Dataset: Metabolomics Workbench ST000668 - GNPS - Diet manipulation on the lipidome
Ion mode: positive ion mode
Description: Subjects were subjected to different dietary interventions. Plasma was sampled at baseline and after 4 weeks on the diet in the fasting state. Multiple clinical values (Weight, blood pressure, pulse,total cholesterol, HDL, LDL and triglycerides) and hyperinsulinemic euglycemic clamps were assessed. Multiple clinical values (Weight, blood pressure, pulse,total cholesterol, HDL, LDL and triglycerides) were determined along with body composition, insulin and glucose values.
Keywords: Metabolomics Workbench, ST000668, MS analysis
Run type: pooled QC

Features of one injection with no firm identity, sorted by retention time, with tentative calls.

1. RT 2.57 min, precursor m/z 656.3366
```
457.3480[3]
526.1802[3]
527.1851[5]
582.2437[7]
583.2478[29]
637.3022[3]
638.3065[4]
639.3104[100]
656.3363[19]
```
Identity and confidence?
Best ion formula, uncertain: C33H54NO8P2+. The selected precursor is its M+2 isotope peak.

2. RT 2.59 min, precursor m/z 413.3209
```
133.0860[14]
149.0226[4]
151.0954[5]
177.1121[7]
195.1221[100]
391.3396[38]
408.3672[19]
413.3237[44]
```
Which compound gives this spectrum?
Best ion formula, uncertain: C22H46NaO5+. This ion alone may not settle the call.
Annotated peaks: 151.0954 C6H15O4+ | 195.1221 C8H19O5+ | 413.3237 precursor

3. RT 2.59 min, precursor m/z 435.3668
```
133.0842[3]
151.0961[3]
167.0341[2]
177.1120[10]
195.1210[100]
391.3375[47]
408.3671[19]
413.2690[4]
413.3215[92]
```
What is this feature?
Composition C24H51O6+; not identified further. A better scan would help confirm this. Some main peaks are unassigned, so the spectrum may be mixed.

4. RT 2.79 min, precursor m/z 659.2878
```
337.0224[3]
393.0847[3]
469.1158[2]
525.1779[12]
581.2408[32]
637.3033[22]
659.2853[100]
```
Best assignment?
Best ion formula, uncertain: C33H50NaO8P2+.
Candidates for C33H50O8P2 [M+Na]+, with the chance of each: CC(C)(C)c1ccc(OP2(=O)OCC3(CO2)COP(=O)(Oc2ccc(C(C)(C)C)cc2C(C)(C)C)OC3)c(C(C)(C)C)c1 (0.48) | none of these (0.52)

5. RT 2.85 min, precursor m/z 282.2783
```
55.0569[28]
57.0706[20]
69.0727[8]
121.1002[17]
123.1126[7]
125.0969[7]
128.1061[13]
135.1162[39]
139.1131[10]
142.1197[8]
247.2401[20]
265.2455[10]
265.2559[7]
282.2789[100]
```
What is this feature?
Tentatively the lipid FA 18:1 amide (C18H35NO, [M+H]+).
Annotated peaks: 57.0706 C4H9+ | 121.1002 C9H13+ (loss of C9H23NO) | 125.0969 C8H13O+ (loss of C10H23N) | 128.1061 C7H14NO+ (loss of C11H22) | 135.1162 C10H15+ (loss of C8H21NO) | 247.2401 C18H31+ (loss of H2O + NH3) | 282.2789 precursor

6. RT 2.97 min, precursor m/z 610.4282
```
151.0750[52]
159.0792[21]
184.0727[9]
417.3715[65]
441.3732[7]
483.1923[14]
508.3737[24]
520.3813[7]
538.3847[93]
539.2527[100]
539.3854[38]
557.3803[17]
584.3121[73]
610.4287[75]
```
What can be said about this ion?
Composition C34H60NO8+; not identified further. Likely class: Prenol lipids.
Annotated peaks: 151.0750 C9H11O2+ | 159.0792 C11H11O+ | 417.3715 C28H49O2+ (loss of C6H11NO6) | 441.3732 C30H49O2+ (loss of C4H11NO6) | 557.3803 C34H53O6+ (loss of 2 H2O + NH3) | 610.4287 precursor

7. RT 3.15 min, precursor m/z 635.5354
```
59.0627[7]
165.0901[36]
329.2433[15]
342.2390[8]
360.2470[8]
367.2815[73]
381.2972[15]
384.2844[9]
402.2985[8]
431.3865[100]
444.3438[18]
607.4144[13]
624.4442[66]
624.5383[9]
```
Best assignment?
Best ion formula, uncertain: C38H71N2O5+. This ion alone may not settle the call.
Annotated peaks: 165.0901 C10H13O2+ | 329.2433 C17H33N2O4+ | 367.2815 C22H39O4+ | 381.2972 C23H41O4+

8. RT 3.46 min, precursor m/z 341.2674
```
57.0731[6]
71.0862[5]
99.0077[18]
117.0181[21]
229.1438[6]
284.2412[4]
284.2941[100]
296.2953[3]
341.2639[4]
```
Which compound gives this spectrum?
Likely formula C20H36O4 ([M+H]+, ion C20H37O4+). Some main peaks are unassigned, so the spectrum may be mixed.

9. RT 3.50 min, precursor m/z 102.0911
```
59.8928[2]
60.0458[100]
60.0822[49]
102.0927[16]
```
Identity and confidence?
Best ion formula, uncertain: C5H12NO+. A better scan would help confirm this.

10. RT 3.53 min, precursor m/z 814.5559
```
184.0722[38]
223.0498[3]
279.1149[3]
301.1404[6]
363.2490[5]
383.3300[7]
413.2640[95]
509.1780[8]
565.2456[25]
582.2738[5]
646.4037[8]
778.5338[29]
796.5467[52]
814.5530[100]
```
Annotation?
Best ion formula, uncertain: C44H81NO10P+.
Annotated peaks: 184.0722 C5H15NO4P+ | 383.3300 C27H43O+ | 413.2640 C19H42O7P+ | 646.4037 C33H61NO9P+ (loss of C11H20O) | 778.5338 C44H77NO8P+ (loss of 2 H2O) | 796.5467 C44H79NO9P+ (loss of H2O) | 814.5530 precursor

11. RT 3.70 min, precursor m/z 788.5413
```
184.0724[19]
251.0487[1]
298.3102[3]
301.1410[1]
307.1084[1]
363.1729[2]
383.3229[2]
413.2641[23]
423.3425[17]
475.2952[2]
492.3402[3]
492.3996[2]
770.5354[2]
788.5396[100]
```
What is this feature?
Best ion formula, uncertain: C42H79NO10P+.
Annotated peaks: 184.0724 C5H15NO4P+ | 298.3102 C19H40NO+ | 307.1084 C16H20O4P+ | 413.2641 C19H42O7P+ | 423.3425 C26H47O4+ | 492.3402 C25H51NO6P+ | 770.5354 C42H77NO9P+ (loss of H2O) | 788.5396 precursor

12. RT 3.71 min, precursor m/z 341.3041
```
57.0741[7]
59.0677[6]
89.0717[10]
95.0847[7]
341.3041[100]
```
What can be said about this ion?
Best ion formula, uncertain: C21H41O3+.

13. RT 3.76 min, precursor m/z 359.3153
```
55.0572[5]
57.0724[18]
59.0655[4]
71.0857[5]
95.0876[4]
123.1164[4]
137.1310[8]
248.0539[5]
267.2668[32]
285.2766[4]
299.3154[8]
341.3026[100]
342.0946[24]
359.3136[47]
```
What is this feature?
Likely formula C21H42O4 ([M+H]+, ion C21H43O4+). A better scan would help confirm this.
Annotated peaks: 71.0857 C5H11+ | 123.1164 C9H15+ | 137.1310 C10H17+ | 267.2668 C18H35O+ (loss of C3H8O3) | 341.3026 C21H41O3+ (loss of H2O) | 359.3136 precursor

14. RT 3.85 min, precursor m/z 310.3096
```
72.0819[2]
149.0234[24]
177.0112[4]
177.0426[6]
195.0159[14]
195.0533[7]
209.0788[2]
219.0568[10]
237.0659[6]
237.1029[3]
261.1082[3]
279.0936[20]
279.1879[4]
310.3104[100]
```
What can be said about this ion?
Best ion formula, uncertain: C20H40NO+.

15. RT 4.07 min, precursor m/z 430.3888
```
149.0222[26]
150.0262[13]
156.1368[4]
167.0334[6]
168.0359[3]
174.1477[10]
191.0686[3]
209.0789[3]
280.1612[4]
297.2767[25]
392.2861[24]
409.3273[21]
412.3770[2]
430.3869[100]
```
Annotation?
Likely formula C25H51NO4 ([M+H]+, ion C25H52NO4+).
